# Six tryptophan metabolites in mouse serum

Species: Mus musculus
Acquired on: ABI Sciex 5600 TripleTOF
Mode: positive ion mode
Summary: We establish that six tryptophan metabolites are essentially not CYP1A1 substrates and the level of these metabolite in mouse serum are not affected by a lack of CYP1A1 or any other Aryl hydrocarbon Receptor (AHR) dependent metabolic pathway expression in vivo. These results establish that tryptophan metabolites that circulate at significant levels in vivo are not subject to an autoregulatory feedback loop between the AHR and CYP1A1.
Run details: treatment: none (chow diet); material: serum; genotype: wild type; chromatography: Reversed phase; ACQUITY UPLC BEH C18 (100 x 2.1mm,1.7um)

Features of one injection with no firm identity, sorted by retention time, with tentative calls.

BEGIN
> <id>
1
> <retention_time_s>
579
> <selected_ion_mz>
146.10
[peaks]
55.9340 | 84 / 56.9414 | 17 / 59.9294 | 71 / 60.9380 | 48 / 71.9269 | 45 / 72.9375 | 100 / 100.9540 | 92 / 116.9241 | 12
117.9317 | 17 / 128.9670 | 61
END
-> Likely inorganic or metal-containing ion.

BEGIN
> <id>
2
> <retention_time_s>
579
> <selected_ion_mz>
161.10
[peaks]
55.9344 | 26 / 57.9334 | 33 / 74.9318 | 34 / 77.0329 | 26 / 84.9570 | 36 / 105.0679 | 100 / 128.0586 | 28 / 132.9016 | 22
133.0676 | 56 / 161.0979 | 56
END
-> Likely inorganic or metal-containing ion. A better scan would help confirm this.

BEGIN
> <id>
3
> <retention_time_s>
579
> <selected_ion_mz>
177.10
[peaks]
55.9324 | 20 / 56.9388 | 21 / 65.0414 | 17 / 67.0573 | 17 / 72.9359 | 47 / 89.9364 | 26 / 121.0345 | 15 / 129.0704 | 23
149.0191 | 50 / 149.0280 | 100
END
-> Likely inorganic or metal-containing ion. A better scan would help confirm this.

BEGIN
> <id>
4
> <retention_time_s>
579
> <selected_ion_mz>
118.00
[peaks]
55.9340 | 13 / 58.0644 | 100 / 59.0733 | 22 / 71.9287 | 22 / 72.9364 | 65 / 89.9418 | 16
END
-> Likely inorganic or metal-containing ion.

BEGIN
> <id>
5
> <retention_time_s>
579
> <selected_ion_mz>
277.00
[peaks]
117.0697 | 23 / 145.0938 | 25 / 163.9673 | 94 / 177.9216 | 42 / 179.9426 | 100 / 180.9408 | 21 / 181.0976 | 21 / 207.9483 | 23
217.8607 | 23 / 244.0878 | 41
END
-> Likely inorganic or metal-containing ion. A better scan would help confirm this.

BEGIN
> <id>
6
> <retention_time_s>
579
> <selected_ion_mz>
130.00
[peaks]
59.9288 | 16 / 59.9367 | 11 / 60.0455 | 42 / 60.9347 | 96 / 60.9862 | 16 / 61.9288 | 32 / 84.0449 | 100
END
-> Likely inorganic or metal-containing ion.

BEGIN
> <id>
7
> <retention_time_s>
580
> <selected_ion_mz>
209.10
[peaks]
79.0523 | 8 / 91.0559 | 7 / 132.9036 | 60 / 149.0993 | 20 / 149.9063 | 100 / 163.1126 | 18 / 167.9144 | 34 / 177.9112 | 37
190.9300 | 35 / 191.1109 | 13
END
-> Likely inorganic or metal-containing ion.

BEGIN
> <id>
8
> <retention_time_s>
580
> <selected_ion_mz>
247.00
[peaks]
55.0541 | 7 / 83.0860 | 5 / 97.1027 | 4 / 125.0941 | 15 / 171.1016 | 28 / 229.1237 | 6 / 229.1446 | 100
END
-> Fragments with one fitting formula: 55.0541 C4H7+.

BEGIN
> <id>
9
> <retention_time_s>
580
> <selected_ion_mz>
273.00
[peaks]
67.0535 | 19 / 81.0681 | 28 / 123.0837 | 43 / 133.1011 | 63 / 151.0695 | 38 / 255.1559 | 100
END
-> Likely inorganic or metal-containing ion. A better scan would help confirm this.

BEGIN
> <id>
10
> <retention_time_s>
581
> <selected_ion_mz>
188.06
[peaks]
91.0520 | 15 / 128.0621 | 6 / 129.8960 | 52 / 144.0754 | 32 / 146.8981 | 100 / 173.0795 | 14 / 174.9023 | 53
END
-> Likely inorganic or metal-containing ion.

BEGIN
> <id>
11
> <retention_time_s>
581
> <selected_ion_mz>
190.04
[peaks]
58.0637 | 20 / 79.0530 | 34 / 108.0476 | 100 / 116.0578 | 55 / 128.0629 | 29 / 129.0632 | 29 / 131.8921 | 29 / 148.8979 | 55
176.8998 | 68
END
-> Likely inorganic or metal-containing ion. A better scan would help confirm this.

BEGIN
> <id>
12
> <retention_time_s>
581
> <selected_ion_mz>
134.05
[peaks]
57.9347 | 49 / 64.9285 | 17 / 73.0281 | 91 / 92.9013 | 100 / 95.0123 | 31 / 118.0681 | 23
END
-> Likely inorganic or metal-containing ion. A better scan would help confirm this.

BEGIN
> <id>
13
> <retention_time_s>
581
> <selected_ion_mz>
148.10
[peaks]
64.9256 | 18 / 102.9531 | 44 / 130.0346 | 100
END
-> Likely inorganic or metal-containing ion. A better scan would help confirm this.

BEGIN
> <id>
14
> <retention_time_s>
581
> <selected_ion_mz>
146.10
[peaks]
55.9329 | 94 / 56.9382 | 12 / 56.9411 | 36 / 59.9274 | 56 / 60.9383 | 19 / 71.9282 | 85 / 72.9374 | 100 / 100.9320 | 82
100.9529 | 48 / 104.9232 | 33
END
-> Likely inorganic or metal-containing ion.

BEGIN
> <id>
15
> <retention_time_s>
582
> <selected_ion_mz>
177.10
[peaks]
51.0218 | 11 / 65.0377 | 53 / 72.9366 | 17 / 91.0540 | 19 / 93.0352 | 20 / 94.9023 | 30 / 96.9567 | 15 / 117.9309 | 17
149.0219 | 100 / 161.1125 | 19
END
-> Likely inorganic or metal-containing ion. A better scan would help confirm this.

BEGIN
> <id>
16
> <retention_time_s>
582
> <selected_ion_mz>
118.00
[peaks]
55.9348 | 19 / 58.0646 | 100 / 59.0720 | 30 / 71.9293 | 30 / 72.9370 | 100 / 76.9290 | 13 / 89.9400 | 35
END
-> Likely inorganic or metal-containing ion.

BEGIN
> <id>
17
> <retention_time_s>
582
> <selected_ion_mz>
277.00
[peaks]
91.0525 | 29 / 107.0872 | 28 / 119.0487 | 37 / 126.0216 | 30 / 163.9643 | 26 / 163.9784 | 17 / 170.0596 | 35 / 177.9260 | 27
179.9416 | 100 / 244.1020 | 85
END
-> Likely inorganic or metal-containing ion. A better scan would help confirm this.

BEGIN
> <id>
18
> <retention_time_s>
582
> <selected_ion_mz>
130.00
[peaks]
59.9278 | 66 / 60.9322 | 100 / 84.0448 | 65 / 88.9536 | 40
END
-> Likely inorganic or metal-containing ion. A better scan would help confirm this.

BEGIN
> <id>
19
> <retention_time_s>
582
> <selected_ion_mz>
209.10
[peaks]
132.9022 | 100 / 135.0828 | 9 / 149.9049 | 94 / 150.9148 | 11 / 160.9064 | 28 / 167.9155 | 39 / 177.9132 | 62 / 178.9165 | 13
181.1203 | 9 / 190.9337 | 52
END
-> Likely inorganic or metal-containing ion.

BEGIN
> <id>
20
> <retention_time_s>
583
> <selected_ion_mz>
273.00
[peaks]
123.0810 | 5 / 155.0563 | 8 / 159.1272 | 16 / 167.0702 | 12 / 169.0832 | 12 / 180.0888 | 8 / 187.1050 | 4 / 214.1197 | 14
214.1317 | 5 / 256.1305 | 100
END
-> Likely inorganic or metal-containing ion. A better scan would help confirm this.

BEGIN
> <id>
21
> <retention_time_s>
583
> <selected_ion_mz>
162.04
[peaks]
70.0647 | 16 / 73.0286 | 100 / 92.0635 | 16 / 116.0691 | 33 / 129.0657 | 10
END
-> Fragments with one fitting formula: 73.0286 C3H5O2+.

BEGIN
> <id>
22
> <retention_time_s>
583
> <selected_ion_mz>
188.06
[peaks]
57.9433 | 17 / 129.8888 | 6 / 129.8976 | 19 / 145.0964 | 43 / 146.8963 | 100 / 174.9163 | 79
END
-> Likely inorganic or metal-containing ion. A better scan would help confirm this.

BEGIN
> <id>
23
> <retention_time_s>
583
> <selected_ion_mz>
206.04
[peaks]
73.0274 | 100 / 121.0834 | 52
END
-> Likely inorganic or metal-containing ion. A better scan would help confirm this.

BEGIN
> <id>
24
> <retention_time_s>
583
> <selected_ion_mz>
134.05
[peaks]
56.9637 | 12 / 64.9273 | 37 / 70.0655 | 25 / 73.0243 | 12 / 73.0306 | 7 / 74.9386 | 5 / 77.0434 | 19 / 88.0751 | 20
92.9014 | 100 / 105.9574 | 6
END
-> Likely inorganic or metal-containing ion. A better scan would help confirm this.

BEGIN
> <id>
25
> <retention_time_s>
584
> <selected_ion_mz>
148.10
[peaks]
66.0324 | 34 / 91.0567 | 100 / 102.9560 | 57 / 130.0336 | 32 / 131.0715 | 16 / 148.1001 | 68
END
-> Likely inorganic or metal-containing ion. A better scan would help confirm this.

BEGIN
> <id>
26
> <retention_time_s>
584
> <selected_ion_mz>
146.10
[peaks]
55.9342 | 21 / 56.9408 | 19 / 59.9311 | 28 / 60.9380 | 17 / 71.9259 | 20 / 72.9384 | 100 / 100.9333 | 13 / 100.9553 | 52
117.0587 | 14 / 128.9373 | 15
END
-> Likely inorganic or metal-containing ion.

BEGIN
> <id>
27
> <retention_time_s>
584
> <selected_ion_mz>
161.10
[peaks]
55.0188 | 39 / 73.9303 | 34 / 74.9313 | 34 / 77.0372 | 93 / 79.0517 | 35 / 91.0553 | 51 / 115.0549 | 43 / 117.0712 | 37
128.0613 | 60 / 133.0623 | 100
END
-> Likely inorganic or metal-containing ion. A better scan would help confirm this.

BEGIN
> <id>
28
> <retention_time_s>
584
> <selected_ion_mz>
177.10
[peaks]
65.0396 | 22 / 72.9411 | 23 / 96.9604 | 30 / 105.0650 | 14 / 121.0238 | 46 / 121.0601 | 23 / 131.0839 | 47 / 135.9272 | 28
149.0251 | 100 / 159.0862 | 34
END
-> Likely inorganic or metal-containing ion. A better scan would help confirm this.

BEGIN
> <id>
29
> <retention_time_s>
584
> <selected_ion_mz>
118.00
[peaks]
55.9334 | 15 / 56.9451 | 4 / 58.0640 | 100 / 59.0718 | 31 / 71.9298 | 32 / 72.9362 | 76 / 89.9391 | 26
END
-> Likely inorganic or metal-containing ion.

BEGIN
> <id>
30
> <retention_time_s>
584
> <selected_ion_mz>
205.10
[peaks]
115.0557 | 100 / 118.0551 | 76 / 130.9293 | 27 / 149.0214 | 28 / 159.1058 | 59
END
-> Likely inorganic or metal-containing ion. A better scan would help confirm this.

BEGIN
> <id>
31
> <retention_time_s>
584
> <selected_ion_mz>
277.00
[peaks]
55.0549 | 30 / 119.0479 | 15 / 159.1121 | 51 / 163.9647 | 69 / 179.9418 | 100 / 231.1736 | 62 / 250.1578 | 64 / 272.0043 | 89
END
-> Likely inorganic or metal-containing ion. A better scan would help confirm this.

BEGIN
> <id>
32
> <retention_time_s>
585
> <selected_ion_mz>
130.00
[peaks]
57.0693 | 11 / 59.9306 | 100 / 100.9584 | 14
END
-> Likely inorganic or metal-containing ion. A better scan would help confirm this.

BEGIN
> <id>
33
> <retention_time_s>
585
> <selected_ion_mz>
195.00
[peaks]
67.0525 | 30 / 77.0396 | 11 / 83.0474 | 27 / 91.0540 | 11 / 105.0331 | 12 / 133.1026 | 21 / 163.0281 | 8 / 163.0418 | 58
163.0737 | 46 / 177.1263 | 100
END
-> No annotation.

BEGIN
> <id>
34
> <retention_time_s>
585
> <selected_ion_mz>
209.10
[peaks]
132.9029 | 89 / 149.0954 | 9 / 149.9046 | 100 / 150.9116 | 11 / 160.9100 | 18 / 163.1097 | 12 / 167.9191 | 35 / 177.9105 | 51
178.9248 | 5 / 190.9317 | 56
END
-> Likely inorganic or metal-containing ion.
